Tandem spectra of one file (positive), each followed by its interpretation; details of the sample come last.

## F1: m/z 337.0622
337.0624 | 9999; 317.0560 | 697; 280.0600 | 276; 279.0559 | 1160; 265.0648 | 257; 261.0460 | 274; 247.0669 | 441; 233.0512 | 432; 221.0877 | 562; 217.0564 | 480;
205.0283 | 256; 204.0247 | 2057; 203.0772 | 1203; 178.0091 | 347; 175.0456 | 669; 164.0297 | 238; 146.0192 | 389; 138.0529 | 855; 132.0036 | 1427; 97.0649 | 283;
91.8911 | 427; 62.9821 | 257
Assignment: Mass differences fit HF to 317.0560. Fragments with one fitting formula: 97.0649 C6H9O+. It comes off at 3.5 min.

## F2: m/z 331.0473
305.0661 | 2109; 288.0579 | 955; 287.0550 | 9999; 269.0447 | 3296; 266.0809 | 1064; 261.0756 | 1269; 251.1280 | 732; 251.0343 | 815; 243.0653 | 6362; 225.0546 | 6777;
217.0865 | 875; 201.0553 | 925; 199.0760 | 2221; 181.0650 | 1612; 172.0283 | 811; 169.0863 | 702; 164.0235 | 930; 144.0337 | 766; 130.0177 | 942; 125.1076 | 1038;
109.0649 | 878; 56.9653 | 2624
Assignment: Reads as calcium adduct ion (CaC15H15O6+). This scan alone may not settle the call. Estimated probability 0.59. It comes off at 3.6 min.

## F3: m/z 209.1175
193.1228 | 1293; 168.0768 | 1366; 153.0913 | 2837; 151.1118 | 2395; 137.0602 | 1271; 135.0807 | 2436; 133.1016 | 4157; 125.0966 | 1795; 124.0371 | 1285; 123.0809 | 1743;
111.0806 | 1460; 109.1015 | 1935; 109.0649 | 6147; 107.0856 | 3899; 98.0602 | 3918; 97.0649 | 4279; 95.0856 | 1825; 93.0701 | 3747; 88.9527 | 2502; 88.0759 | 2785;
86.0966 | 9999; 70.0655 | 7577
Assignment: Fragments with one fitting formula: 168.0768 C7H10N3O2+, 135.0807 C9H11O+, 133.1016 C10H13+, 125.0966 C8H13O+, 123.0809 C8H11O+, 111.0806 C7H11O+, 109.1015 C8H13+, 109.0649 C7H9O+, 107.0856 C8H11+, 97.0649 C6H9O+, 95.0856 C7H11+, 93.0701 C7H9+, 88.0759 C4H10NO+, 86.0966 C5H12N+, 70.0655 C4H8N+. Often a marker: 86.0966 (leucine or isoleucine immonium), 70.0655 (proline immonium); isomers are possible. It comes off at 3.6 min.

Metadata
Organism: Rattus norvegicus
Mass spectrometer: Q Exactive
Sample metadata: sex: male
Project: Nicotine Feeding Response Metabolomics
MassIVE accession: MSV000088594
